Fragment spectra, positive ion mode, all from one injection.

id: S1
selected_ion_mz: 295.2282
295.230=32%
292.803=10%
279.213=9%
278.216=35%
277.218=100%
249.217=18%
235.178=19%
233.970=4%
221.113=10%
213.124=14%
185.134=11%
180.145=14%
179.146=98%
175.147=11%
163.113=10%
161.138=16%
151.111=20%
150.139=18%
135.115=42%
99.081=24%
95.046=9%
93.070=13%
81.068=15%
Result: Ion formula C18H31O3+; adduct and structure open. A better scan would help confirm this. Retention 6.1 min.

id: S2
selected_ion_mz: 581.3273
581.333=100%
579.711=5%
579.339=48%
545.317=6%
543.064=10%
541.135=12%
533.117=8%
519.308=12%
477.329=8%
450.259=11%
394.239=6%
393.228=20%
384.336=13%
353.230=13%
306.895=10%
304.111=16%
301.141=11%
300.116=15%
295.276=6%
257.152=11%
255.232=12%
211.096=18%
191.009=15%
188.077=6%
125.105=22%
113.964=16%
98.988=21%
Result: Tentative composition C29H50NaO10+. Another ion of the same compound would help confirm this. Retention 6.3 min.

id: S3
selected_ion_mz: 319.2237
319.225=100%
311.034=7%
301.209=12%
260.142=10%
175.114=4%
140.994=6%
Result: Tentative composition C18H32NaO3+. A better scan would help confirm this. Retention 5.9 min.

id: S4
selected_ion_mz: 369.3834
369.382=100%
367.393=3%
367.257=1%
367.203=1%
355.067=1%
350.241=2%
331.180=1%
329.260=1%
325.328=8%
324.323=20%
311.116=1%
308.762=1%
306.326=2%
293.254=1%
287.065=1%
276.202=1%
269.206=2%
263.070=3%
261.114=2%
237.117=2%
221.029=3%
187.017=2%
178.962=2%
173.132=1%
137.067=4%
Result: Ion C23H49N2O+, likely [M+H]+ of C23H48N2O; structure open. Retention 6.3 min.

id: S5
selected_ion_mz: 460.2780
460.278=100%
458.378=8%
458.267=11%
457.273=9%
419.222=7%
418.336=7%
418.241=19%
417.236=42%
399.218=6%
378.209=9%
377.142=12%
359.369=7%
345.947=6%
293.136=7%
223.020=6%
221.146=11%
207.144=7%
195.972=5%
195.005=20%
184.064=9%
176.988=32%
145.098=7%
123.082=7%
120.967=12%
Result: A weak lead: LPE O-16:1, C21H44NO6P, [M+Na]+. Retention 6.0 min.

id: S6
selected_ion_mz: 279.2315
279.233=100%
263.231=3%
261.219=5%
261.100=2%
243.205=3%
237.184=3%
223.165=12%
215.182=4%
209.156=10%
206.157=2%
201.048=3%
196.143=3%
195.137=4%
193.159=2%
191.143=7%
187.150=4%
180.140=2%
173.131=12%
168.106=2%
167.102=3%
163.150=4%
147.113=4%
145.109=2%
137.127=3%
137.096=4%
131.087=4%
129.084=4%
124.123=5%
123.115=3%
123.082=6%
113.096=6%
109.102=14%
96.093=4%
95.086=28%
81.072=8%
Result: Ion formula C18H31O2+; adduct and structure open. Retention 5.9 min.

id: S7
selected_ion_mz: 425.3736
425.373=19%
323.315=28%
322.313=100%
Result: Tentative composition C25H49N2O3+. A better scan would help confirm this. Retention 6.0 min.

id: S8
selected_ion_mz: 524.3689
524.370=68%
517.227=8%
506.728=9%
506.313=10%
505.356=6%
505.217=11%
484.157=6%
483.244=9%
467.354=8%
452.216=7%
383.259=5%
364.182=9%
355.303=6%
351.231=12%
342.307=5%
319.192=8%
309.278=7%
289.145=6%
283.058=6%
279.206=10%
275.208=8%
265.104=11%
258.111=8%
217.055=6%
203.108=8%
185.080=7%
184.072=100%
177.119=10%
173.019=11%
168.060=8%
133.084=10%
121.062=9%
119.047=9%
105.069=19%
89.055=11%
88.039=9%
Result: Tentative composition C26H55NO7P+. Estimated probability 0.87. Retention 6.4 min.
Assigned peaks: 88.039: C3H6NO2+; 105.069: C8H9+; 184.072: C5H15NO4P+; 185.080: C9H13O4+; 203.108: C13H15O2+; 279.206: C14H32O3P+; 309.278: C20H37O2+; 351.231: C17H36O5P+; 524.370: C26H55NO7P+ precursor

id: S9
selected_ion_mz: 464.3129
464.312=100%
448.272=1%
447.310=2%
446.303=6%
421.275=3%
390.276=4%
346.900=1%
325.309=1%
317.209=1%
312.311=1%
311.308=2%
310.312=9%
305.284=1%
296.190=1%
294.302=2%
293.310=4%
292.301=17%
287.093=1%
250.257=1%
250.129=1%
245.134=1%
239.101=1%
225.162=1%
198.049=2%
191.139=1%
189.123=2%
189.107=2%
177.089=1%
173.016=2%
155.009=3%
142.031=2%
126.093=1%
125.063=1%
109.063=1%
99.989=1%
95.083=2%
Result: A weak lead: LPE O-18:2, C23H46NO6P, [M+H]+. Estimated probability 0.65. Retention 6.1 min.
Assigned peaks: 155.009: C3H8O5P+; 225.162: C10H26O3P+; 292.301: C20H38N+; 305.284: C21H37O+; 310.312: C20H40NO+; 317.209: C20H29O3+; 325.309: C21H41O2+; 390.276: C20H41NO4P+ (loss of C3H6O2); 446.303: C23H45NO5P+ (loss of H2O); 464.312: C23H47NO6P+ precursor

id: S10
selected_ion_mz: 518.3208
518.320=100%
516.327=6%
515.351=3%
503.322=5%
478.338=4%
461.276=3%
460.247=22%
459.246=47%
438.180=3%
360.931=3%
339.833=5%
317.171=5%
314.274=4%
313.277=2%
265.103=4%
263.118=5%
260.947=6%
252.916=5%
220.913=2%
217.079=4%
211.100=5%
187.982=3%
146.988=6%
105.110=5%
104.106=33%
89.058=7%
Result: A weak lead: LPC 16:0, C24H50NO7P, [M+Na]+. Estimated probability 0.57. Retention 5.9 min.
Assigned peaks: 104.106: C5H14NO+; 317.171: C12H30O7P+; 459.246: C21H41NaO7P+ (loss of C3H9N); 518.320: C24H50NNaO7P+ precursor

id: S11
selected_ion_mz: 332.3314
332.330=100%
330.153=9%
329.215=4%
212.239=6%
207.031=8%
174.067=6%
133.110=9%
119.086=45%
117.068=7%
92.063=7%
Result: Tentative composition C23H42N+. Retention 6.0 min.

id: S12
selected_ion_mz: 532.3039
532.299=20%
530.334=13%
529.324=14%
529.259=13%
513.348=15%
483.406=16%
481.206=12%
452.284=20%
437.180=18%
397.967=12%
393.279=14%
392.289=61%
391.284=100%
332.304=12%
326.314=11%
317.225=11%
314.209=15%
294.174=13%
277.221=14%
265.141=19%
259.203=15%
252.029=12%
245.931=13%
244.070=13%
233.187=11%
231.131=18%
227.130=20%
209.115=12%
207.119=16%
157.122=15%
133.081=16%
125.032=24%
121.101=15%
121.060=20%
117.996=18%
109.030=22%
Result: Tentative composition C26H47NO8P+. Class: Glycerophospholipids. Estimated probability 0.83. Retention 6.1 min.
Assigned peaks: 121.101: C9H13+; 157.122: C9H17O2+; 209.115: C12H17O3+; 227.130: C15H17NO+•; 314.209: C13H33NO5P+; 391.284: C24H39O4+; 392.289: C20H43NO4P+; 532.299: C26H47NO8P+ precursor

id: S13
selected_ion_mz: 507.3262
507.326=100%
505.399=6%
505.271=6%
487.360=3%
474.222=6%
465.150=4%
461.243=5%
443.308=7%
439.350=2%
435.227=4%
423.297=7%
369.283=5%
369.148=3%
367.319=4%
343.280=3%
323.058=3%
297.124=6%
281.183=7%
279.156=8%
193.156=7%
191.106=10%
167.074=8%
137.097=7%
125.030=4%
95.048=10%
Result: Tentative composition C27H48NaO7+. Another ion of the same compound would help confirm this. Retention 6.4 min.

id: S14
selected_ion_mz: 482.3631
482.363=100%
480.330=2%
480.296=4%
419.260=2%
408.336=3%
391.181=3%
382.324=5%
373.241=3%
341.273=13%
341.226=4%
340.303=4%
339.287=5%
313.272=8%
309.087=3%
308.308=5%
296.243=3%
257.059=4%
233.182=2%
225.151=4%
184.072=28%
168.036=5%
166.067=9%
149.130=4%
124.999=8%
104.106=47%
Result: Probably LPC O-16:0, C24H52NO6P, as [M+H]+. A better scan would help confirm this. Estimated probability 0.79. Retention 6.1 min.
Assigned peaks: 104.106: C5H14NO+; 124.999: C2H6O4P+; 184.072: C5H15NO4P+; 313.272: C19H37O3+; 339.287: C21H39O3+; 482.363: C24H53NO6P+ precursor

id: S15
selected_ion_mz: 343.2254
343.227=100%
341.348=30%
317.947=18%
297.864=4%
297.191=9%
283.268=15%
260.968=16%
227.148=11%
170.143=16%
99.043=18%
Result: Tentative composition C20H32NaO3+. Another ion of the same compound would help confirm this. Retention 6.1 min.

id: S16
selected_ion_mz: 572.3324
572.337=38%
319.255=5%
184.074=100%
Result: Tentative composition C29H51NO8P+. Estimated probability 0.58. Retention 5.9 min.
Assigned peaks: 184.074: C5H15NO4P+; 572.337: C29H51NO8P+ precursor

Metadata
Organism or sample type: Homo sapiens
Mass spectrometer: maXis
Preparation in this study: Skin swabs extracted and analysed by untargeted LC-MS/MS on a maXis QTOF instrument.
Clinical group: psoriasis
Material: skin swab
Data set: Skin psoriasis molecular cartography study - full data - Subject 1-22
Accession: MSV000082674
